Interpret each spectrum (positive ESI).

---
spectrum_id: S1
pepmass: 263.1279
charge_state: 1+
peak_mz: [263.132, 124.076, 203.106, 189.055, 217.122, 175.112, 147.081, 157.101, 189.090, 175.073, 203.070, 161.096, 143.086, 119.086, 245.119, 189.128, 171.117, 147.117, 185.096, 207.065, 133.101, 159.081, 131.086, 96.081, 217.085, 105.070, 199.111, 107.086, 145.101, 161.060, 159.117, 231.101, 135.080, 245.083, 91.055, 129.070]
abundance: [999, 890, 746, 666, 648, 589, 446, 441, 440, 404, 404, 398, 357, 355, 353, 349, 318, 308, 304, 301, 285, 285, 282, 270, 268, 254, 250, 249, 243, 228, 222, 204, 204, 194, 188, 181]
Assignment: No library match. No formula scored well. Neutral losses: H2O to 245.119, CH2O2 to 217.122, C2H4O2 to 203.106, C2H2O3 to 189.128. Small ions: 171.117 C13H15+, 161.096 C11H13O+, 159.117 C12H15+, 157.101 C12H13+, 143.086 C11H11+, 135.080 C9H11O+, 133.101 C10H13+, 131.086 C10H11+, 129.070 C10H9+, 124.076 C7H10NO+, 119.086 C9H11+, 107.086 C8H11+, 105.070 C8H9+, 96.081 C6H10N+, 91.055 C7H7+. Often a marker: 91.055 (benzyl or tropylium); isomers are possible. RT 312 s.

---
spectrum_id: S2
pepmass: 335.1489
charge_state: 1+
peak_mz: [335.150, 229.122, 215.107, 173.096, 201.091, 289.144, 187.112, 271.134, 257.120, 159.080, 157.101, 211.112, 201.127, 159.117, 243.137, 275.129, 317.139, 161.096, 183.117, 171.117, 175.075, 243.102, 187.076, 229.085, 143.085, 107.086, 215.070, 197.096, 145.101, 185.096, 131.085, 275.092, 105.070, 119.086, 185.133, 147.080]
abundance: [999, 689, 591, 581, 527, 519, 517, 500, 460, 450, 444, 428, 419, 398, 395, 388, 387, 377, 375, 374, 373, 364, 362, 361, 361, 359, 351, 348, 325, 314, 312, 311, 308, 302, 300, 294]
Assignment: Composition C18H23O6+; not identified further. RT 313 s.
Peaks: 105.070: C8H9+; 107.086: C8H11+; 119.086: C9H11+; 131.085: C10H11+; 143.085: C11H11+; 145.101: C11H13+; 147.080: C10H11O+; 157.101: C12H13+; 159.080: C11H11O+; 159.117: C12H15+; 161.096: C11H13O+; 171.117: C13H15+; 173.096: C12H13O+; 175.075: C11H11O2+; 183.117: C14H15+; 185.096: C13H13O+; 185.133: C14H17+; 187.076: C12H11O2+; 187.112: C13H15O+; 197.096: C14H13O+; 201.091: C13H13O2+; 211.112: C15H15O+; 215.107: C14H15O2+; 243.102: C15H15O3+ (loss of C3H8O3); 271.134: C17H19O3+ (loss of CH2O2 + H2O); 275.092: C15H15O5+ (loss of C3H8O); 275.129: C16H19O4+ (loss of C2H4O2); 289.144: C17H21O4+ (loss of CH2O2); 317.139: C18H21O5+ (loss of H2O); 335.150: C18H23O6+ precursor

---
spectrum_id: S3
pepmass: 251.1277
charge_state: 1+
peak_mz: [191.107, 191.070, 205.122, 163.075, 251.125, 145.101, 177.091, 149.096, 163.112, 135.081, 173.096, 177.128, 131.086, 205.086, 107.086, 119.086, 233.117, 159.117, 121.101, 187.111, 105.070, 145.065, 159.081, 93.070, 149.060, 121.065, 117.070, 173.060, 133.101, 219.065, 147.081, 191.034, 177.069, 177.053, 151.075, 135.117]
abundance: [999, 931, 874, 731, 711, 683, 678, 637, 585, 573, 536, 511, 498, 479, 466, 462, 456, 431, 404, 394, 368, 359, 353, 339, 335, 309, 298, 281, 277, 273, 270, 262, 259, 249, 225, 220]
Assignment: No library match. No formula scored well. Neutral losses: CH2O2 to 205.122, C2H6O to 205.086, C2H4O2 to 191.107, C2H2O3 to 177.128. Small ions: 163.112 C11H15O+, 159.117 C12H15+, 149.096 C10H13O+, 145.101 C11H13+, 145.065 C10H9O+, 135.117 C10H15+, 135.081 C9H11O+, 133.101 C10H13+, 131.086 C10H11+, 121.101 C9H13+, 121.065 C8H9O+, 119.086 C9H11+, 117.070 C9H9+, 107.086 C8H11+, 105.070 C8H9+, 93.070 C7H9+. RT 314 s.

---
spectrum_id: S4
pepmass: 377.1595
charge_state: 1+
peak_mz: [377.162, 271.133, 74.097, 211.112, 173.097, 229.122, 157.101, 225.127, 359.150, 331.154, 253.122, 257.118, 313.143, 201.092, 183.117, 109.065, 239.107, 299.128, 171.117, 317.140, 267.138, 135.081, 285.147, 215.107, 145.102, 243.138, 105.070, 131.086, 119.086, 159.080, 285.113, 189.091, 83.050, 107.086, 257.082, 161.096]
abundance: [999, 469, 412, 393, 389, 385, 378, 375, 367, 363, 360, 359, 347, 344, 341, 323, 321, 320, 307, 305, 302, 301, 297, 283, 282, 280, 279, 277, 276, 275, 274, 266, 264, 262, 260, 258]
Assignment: Ion C20H25O7+, likely [M+H]+ of C20H24O7; structure open. RT 315 s.
Peaks: 83.050: C5H7O+; 105.070: C8H9+; 107.086: C8H11+; 109.065: C7H9O+; 119.086: C9H11+; 131.086: C10H11+; 135.081: C9H11O+; 145.102: C11H13+; 157.101: C12H13+; 159.080: C11H11O+; 161.096: C11H13O+; 171.117: C13H15+; 173.097: C12H13O+; 183.117: C14H15+; 189.091: C12H13O2+; 201.092: C13H13O2+; 211.112: C15H15O+; 215.107: C14H15O2+; 229.122: C15H17O2+; 239.107: C16H15O2+; 243.138: C16H19O2+; 257.082: C15H13O4+; 257.118: C16H17O3+; 267.138: C18H19O2+; 271.133: C17H19O3+; 285.113: C17H17O4+ (loss of C3H8O3); 299.128: C18H19O4+ (loss of C2H6O3); 317.140: C18H21O5+ (loss of C2H4O2); 331.154: C19H23O5+ (loss of CH2O2); 359.150: C20H23O6+ (loss of H2O); 377.162: C20H25O7+ precursor

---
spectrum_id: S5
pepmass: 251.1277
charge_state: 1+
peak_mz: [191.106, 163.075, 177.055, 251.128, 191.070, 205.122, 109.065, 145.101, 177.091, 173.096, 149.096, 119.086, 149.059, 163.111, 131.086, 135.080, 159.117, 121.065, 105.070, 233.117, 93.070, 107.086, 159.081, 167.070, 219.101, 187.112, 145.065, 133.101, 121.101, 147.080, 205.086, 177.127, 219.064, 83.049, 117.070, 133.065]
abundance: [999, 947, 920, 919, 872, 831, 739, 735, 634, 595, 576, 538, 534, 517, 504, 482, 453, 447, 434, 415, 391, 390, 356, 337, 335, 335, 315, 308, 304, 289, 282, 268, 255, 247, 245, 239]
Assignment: Ion C14H19O4+, likely [M+H]+ of C14H18O4; structure open. RT 320 s.
Peaks: 83.049: C5H7O+; 93.070: C7H9+; 105.070: C8H9+; 107.086: C8H11+; 109.065: C7H9O+; 117.070: C9H9+; 119.086: C9H11+; 121.065: C8H9O+; 121.101: C9H13+; 131.086: C10H11+; 133.065: C9H9O+; 133.101: C10H13+; 135.080: C9H11O+; 145.065: C10H9O+; 145.101: C11H13+; 147.080: C10H11O+; 149.059: C9H9O2+; 149.096: C10H13O+; 159.081: C11H11O+ (loss of C3H8O3); 159.117: C12H15+ (loss of C2H4O4); 163.075: C10H11O2+ (loss of C4H8O2); 163.111: C11H15O+ (loss of C3H4O3); 167.070: C9H11O3+ (loss of C5H8O); 173.096: C12H13O+ (loss of C2H6O3); 177.055: C10H9O3+ (loss of C4H10O); 177.091: C11H13O2+ (loss of C3H6O2); 177.127: C12H17O+ (loss of C2H2O3); 187.112: C13H15O+ (loss of CH2O2 + H2O); 191.070: C11H11O3+ (loss of C3H8O); 191.106: C12H15O2+ (loss of C2H4O2); 205.086: C12H13O3+ (loss of C2H6O); 205.122: C13H17O2+ (loss of CH2O2); 251.128: C14H19O4+ precursor

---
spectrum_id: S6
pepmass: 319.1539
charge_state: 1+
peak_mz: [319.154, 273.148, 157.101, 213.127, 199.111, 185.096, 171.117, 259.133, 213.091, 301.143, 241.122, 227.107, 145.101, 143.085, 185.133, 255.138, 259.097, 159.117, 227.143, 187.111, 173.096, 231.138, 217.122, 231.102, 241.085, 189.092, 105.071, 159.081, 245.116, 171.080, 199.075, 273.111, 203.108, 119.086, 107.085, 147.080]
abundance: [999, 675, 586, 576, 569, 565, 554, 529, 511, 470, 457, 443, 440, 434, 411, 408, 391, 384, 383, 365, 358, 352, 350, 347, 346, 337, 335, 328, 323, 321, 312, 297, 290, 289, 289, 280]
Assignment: Composition C18H23O5+; not identified further. RT 324 s.
Peaks: 105.071: C8H9+; 107.085: C8H11+; 119.086: C9H11+; 143.085: C11H11+; 145.101: C11H13+; 147.080: C10H11O+; 157.101: C12H13+; 159.081: C11H11O+; 159.117: C12H15+; 171.080: C12H11O+; 171.117: C13H15+; 173.096: C12H13O+; 185.096: C13H13O+; 185.133: C14H17+; 187.111: C13H15O+; 189.092: C12H13O2+; 199.075: C13H11O2+; 199.111: C14H15O+; 203.108: C13H15O2+; 213.091: C14H13O2+; 213.127: C15H17O+; 217.122: C14H17O2+; 227.107: C15H15O2+ (loss of C3H8O3); 231.102: C14H15O3+ (loss of C4H8O2); 231.138: C15H19O2+ (loss of C3H4O3); 255.138: C17H19O2+ (loss of CH2O2 + H2O); 259.097: C15H15O4+ (loss of C3H8O); 259.133: C16H19O3+ (loss of C2H4O2); 301.143: C18H21O4+ (loss of H2O); 319.154: C18H23O5+ precursor

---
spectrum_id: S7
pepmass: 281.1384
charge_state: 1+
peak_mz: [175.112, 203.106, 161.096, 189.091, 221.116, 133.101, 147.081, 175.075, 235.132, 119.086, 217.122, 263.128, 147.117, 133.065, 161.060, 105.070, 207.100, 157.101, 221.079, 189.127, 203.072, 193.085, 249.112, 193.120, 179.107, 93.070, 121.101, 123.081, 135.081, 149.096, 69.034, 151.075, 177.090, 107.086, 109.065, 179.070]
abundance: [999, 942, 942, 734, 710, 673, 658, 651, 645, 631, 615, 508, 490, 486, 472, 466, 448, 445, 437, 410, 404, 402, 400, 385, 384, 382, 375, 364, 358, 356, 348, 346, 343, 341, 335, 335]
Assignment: Ion C15H21O5+, likely [M+H]+ of C15H20O5; structure open. RT 327 s.
Peaks: 69.034: C4H5O+; 93.070: C7H9+; 105.070: C8H9+; 107.086: C8H11+; 109.065: C7H9O+; 119.086: C9H11+; 121.101: C9H13+; 123.081: C8H11O+; 133.065: C9H9O+; 133.101: C10H13+; 135.081: C9H11O+; 147.081: C10H11O+; 147.117: C11H15+; 149.096: C10H13O+; 151.075: C9H11O2+; 157.101: C12H13+; 161.060: C10H9O2+; 161.096: C11H13O+; 175.075: C11H11O2+; 175.112: C12H15O+; 179.070: C10H11O3+; 179.107: C11H15O2+; 189.091: C12H13O2+ (loss of C3H8O3); 189.127: C13H17O+ (loss of C2H4O4); 203.072: C12H11O3+ (loss of C3H10O2); 203.106: C13H15O2+ (loss of C2H6O3); 217.122: C14H17O2+ (loss of CH2O2 + H2O); 249.112: C14H17O4+ (loss of CH4O); 263.128: C15H19O4+ (loss of H2O)

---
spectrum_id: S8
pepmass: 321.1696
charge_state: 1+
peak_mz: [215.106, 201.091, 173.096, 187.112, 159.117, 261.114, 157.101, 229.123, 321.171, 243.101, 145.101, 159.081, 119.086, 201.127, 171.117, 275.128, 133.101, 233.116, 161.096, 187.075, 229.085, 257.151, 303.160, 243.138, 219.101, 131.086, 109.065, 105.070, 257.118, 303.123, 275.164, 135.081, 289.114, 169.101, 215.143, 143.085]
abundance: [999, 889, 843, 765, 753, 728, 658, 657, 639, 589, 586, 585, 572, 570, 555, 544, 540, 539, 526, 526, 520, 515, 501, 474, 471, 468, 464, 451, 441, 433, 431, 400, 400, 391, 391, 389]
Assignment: Ion C18H25O5+, likely [M+H]+ of C18H24O5; structure open. RT 330 s.
Peaks: 105.070: C8H9+; 109.065: C7H9O+; 119.086: C9H11+; 131.086: C10H11+; 133.101: C10H13+; 135.081: C9H11O+; 143.085: C11H11+; 145.101: C11H13+; 157.101: C12H13+; 159.081: C11H11O+; 159.117: C12H15+; 161.096: C11H13O+; 169.101: C13H13+; 171.117: C13H15+; 173.096: C12H13O+; 187.075: C12H11O2+; 187.112: C13H15O+; 201.091: C13H13O2+; 215.106: C14H15O2+; 215.143: C15H19O+; 229.123: C15H17O2+ (loss of C3H8O3); 243.138: C16H19O2+ (loss of C2H6O3); 257.118: C16H17O3+ (loss of C2H8O2); 261.114: C15H17O4+ (loss of C3H8O); 275.128: C16H19O4+ (loss of C2H6O); 275.164: C17H23O3+ (loss of CH2O2); 303.160: C18H23O4+ (loss of H2O); 321.171: C18H25O5+ precursor

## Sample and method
Source given for the study: environmental samples
Acquired on: Q Exactive HF
Preparation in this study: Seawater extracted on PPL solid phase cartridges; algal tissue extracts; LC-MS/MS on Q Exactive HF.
Setting: kelp forest site 1
Material: seawater dissolved organic matter
Water position: Mid_water
Extract: PPL solid phase extraction
Title: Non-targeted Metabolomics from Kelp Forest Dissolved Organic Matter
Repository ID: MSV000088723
